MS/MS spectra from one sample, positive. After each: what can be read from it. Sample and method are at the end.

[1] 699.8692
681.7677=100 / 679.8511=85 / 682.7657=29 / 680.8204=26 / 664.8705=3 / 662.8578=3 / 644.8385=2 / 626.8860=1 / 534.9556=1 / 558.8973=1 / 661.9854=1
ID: Reads as inorganic or metal-containing ion. RT = 296 s

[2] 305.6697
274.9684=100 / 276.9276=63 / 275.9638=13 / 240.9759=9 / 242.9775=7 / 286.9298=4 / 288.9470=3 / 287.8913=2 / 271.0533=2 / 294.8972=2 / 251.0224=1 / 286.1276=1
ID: Reads as inorganic or metal-containing ion. RT = 297 s

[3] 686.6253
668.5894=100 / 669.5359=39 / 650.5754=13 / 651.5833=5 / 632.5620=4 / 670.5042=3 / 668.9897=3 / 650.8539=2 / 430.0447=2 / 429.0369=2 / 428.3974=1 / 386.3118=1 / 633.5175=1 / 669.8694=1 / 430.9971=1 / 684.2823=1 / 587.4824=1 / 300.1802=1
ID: Reads as inorganic or metal-containing ion. RT = 1083 s

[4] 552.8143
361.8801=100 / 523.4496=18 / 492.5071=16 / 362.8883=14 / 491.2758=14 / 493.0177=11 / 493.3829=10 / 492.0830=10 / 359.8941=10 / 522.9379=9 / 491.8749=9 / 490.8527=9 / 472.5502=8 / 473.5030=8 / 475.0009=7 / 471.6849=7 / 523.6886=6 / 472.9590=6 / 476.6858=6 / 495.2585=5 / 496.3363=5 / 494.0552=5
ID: Reads as inorganic or metal-containing ion. RT = 1101 s

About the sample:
Organism: Fungi
Acquired on: amaZon X
Preparation in this study: Crude extracts of fungal strains in pure culture analysed by UPLC-ESI-MS/MS on an amaZon X ion trap.
Setting: root endosphere isolate
Material: crude extract of pure fungal culture
Method: UPLC-ESI-MS/MS, amaZon X
Title: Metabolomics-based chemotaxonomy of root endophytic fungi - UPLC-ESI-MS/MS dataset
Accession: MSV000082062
